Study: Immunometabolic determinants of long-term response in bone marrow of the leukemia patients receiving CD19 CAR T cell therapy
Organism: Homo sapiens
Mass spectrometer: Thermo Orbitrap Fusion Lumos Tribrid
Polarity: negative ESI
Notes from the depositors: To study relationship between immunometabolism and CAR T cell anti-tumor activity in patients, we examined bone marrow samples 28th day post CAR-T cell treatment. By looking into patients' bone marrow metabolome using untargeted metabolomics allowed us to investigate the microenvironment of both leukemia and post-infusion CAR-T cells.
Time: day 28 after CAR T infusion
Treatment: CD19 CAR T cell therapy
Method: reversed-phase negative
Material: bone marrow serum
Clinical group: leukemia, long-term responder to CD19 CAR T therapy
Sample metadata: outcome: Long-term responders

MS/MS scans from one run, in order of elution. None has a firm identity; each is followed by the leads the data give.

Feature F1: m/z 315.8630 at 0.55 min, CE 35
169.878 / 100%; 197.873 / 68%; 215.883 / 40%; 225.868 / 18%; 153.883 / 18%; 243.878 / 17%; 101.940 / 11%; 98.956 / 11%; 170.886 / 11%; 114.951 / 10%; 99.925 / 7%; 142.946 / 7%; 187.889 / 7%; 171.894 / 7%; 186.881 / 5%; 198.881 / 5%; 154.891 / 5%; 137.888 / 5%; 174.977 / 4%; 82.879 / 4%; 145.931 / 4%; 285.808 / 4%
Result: Likely inorganic or metal-containing ion.

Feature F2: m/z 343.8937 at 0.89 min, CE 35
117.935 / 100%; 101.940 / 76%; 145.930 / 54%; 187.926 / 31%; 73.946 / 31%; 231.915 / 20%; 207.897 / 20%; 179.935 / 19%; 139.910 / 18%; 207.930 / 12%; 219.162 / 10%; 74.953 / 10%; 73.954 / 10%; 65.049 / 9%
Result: Likely inorganic or metal-containing ion.

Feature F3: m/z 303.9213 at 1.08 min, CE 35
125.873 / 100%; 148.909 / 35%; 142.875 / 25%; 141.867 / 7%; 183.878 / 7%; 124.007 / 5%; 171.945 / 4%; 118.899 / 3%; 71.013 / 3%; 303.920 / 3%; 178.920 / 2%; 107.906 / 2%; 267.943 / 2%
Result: Likely inorganic or metal-containing ion.

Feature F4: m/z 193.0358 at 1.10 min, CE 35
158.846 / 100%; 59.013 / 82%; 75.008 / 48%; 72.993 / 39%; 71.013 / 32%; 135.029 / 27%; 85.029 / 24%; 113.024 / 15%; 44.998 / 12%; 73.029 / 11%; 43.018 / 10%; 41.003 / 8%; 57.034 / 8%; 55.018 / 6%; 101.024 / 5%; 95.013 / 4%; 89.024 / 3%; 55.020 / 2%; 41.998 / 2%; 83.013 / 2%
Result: No confident match or formula.

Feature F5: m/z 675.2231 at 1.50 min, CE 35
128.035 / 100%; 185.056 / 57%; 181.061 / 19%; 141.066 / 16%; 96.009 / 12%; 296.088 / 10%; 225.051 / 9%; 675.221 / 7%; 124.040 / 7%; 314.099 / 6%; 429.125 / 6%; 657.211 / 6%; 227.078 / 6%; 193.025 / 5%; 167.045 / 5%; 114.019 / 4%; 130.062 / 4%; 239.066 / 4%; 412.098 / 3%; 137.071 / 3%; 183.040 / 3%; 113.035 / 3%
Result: Unknown.

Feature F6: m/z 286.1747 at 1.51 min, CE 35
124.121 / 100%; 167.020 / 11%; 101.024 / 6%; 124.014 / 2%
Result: Mass differences fit C6H10O5 to 124.121.

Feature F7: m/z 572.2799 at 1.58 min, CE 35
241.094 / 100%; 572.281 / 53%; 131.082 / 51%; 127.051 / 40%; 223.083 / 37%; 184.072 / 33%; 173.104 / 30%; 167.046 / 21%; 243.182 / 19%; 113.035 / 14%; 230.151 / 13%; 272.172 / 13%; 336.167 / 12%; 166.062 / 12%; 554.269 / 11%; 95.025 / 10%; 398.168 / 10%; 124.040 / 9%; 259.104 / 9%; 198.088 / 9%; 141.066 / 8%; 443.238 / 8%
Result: Unassigned.

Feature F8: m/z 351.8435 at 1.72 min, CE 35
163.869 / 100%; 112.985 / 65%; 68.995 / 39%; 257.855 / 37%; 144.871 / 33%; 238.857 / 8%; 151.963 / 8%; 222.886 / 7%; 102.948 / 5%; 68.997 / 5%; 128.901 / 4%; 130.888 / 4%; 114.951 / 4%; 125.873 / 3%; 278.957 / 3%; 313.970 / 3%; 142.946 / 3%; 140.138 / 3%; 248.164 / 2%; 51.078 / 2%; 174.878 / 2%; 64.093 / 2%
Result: Likely inorganic or metal-containing ion.
